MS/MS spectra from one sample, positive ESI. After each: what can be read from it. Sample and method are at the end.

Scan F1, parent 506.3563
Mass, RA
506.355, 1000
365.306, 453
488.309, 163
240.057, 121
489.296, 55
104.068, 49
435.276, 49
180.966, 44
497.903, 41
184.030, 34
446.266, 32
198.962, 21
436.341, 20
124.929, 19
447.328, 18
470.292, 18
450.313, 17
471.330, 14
Best ion formula, uncertain: C26H53NO6P+. A better scan would help confirm this. Observed at 19.7 min.

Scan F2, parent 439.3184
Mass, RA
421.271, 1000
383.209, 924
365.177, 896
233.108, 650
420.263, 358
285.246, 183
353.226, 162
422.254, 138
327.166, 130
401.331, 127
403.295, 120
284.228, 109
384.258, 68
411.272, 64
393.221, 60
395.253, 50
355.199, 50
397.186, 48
Composition C29H43O3+; not identified further. A better scan would help confirm this. Some main peaks are unassigned, so the spectrum may be mixed. Observed at 21.2 min.

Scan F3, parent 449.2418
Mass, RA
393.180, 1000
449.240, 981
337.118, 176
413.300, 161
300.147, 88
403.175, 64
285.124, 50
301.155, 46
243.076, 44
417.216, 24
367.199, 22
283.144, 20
Neutral losses: C4H8 to 393.180. Tentative formulas, best first: C22H38N2NaO4S+, score 0.14. Observed at 20.9 min.

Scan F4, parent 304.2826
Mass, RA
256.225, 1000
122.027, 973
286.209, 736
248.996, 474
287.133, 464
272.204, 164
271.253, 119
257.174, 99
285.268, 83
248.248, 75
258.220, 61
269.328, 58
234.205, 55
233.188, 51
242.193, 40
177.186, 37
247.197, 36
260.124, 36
Best ion formula, uncertain: C17H38NO3+. Some main peaks are unassigned, so the spectrum may be mixed. Observed at 20.3 min.

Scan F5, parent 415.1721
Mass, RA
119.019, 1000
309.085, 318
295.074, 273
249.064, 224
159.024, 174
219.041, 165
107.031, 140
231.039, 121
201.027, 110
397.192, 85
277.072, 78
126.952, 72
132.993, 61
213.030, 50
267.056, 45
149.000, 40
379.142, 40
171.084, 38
Composition C23H27O7+; not identified further. A better scan would help confirm this. Some main peaks are unassigned, so the spectrum may be mixed. Observed at 19.4 min.

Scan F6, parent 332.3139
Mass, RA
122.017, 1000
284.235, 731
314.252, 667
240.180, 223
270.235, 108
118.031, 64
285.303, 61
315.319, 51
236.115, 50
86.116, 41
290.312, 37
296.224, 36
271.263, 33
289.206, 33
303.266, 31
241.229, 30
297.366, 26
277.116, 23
Best ion formula, uncertain: C19H42NO3+. A better scan would help confirm this. Observed at 20.4 min.

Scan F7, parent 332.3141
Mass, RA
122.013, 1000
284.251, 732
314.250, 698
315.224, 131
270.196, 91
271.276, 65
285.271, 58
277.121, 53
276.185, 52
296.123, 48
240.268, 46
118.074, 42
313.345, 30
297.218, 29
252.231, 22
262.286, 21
Composition C19H42NO3+; not identified further. A better scan would help confirm this. Observed at 21.5 min.

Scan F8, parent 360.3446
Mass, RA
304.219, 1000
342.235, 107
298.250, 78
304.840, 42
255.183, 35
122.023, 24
Composition C21H46NO3+; not identified further. A better scan would help confirm this. Some main peaks are unassigned, so the spectrum may be mixed. Observed at 19.8 min.

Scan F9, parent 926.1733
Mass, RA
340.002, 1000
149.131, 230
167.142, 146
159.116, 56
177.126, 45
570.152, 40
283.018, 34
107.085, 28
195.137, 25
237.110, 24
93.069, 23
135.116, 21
Fragments with one fitting formula: 159.116 C12H15+, 149.131 C11H17+. Observed at 21.1 min.

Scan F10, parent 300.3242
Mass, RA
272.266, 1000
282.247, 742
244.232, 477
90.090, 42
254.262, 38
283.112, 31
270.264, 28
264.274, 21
Composition C19H42NO+; not identified further. A better scan would help confirm this. Observed at 20.1 min.

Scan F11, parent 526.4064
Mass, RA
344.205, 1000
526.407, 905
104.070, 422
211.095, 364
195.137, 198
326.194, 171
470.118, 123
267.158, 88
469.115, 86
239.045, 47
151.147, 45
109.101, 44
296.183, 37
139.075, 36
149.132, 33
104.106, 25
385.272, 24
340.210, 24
Tentative formulas, best first: C30H56NO6+, score 0.56. Assuming C30H56NO6+: fragment formulas: 344.205 C17H30NO6+, 326.194 C17H28NO5+, 267.158 C15H23O4+, 211.095 C11H15O4+, 195.137 C12H19O2+, 151.147 C11H19+, 109.101 C8H13+. Observed at 19.9 min.

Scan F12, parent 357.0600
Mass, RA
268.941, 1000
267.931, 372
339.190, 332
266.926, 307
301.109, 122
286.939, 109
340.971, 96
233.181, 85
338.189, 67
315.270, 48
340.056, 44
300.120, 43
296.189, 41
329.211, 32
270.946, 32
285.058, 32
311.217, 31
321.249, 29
Likely inorganic or metal-containing ion. A better scan would help confirm this. Estimated probability 0.78. Observed at 19.8 min.

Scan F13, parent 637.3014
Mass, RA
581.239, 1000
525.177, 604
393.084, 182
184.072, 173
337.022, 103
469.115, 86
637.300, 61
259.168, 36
Tentatively CC(C)(C)c1ccc(OP2(=O)OCC3(CO2)COP(=O)(Oc2ccc(C(C)(C)C)cc2C(C)(C)C)OC3)c(C(C)(C)C)c1 (C33H50O8P2, [M+H]+). A better scan would help confirm this. Estimated probability 0.60. Observed at 21.3 min.
Ranked candidates for C33H50O8P2 [M+H]+: 0.60 CC(C)(C)c1ccc(OP2(=O)OCC3(CO2)COP(=O)(Oc2ccc(C(C)(C)C)cc2C(C)(C)C)OC3)c(C(C)(C)C)c1; 0.40 none of these
Fragment ions: m/z 184.072 C9H12O4+•; m/z 337.022 C11H15O8P2+; m/z 393.084 C15H23O8P2+; m/z 469.115 C21H27O8P2+; m/z 525.177 C25H35O8P2+; m/z 581.239 C29H43O8P2+; m/z 637.300 precursor

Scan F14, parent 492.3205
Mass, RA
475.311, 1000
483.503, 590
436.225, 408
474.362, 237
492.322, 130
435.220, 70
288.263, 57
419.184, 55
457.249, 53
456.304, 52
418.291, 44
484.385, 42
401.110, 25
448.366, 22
Best ion formula, uncertain: C28H47NO4P+. Another ion of the same compound would help confirm this. Some main peaks are unassigned, so the spectrum may be mixed. Observed at 21.4 min.

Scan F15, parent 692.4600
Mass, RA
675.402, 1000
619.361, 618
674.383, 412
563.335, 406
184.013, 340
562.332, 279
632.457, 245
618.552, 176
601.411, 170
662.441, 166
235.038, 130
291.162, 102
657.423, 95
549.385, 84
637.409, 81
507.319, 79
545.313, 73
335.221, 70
Best ion formula, uncertain: C41H62N3O6+. A better scan would help confirm this. Observed at 19.8 min.

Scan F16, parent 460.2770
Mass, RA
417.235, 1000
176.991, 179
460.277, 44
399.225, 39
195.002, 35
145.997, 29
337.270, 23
A weak lead: LPE O-16:1, C21H44NO6P, [M+Na]+. Estimated probability 0.54. Observed at 20.2 min.
Fragment ions: m/z 176.991 C3H7NaO5P+; m/z 417.235 C19H39NaO6P+; m/z 460.277 precursor

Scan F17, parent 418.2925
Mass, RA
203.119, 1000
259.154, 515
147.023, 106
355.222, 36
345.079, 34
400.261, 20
Best ion formula, uncertain: C25H40NO4+. A better scan would help confirm this. Some main peaks are unassigned, so the spectrum may be mixed. Observed at 20.8 min.

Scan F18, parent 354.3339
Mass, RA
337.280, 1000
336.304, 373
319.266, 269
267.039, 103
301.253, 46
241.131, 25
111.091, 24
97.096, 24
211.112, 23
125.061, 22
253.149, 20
Best ion formula, uncertain: C22H44NO2+. A better scan would help confirm this. Some main peaks are unassigned, so the spectrum may be mixed. Observed at 21.2 min.

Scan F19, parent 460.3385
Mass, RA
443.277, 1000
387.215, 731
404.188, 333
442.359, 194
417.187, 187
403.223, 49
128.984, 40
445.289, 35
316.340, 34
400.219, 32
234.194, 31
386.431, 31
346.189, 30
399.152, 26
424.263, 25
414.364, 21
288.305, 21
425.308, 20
Best ion formula, uncertain: C28H46NO4+. A better scan would help confirm this. Some main peaks are unassigned, so the spectrum may be mixed. Observed at 21.3 min.

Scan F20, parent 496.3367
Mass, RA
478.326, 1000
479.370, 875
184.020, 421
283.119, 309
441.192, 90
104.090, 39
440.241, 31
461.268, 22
Composition C24H51NO7P+; not identified further. A better scan would help confirm this. Observed at 20.2 min.

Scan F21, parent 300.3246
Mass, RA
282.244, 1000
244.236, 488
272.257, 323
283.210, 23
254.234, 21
Best ion formula, uncertain: C19H42NO+. Some main peaks are unassigned, so the spectrum may be mixed. Observed at 21.1 min.

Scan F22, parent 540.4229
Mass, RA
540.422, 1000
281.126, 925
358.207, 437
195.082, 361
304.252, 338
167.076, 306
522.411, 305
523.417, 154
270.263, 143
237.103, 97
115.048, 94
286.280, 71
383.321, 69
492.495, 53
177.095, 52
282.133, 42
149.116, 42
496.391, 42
Best ion formula, uncertain: C31H58NO6+. Observed at 21.1 min.

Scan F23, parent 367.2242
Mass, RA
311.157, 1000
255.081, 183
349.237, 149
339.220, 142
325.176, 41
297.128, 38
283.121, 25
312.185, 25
Best ion formula, uncertain: C24H31O3+. Another ion of the same compound would help confirm this. Some main peaks are unassigned, so the spectrum may be mixed. Observed at 20.0 min.

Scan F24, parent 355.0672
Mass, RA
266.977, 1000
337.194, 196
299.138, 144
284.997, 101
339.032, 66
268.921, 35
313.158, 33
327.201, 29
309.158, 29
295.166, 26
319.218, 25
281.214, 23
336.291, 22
Likely siloxane background ion. A better scan would help confirm this. Estimated probability 0.93. Observed at 19.7 min.

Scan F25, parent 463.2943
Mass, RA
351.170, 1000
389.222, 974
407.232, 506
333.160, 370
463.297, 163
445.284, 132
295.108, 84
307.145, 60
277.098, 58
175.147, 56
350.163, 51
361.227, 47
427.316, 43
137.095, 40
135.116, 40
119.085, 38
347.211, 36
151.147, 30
Neutral losses: H2O to 445.284, C4H8 to 407.232. Tentative formulas, best first: C27H44O4P+, score 0.54. The first would be C27H43O4P as [M+H]+. Assuming C27H44O4P+: fragment formulas: 445.284 C27H42O3P+, 407.232 C23H36O4P+, 389.222 C23H34O3P+, 351.170 C19H28O4P+, 333.160 C19H26O3P+, 307.145 C17H24O3P+, 295.108 C15H20O4P+, 277.098 C15H18O3P+, 175.147 C13H19+, 137.095 C9H13O+. Observed at 20.8 min.

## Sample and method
Organism: Homo sapiens
Acquired on: LTQ Orbitrap Velos
Preparation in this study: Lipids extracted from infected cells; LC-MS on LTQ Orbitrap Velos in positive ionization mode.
Dose: MOI 5
Strain: 2B4
Method: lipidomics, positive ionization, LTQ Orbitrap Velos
Material: cells
Time: 0 h post-infection
Treatment: icSARS-CoV delta ORF6 mutant infection
Study: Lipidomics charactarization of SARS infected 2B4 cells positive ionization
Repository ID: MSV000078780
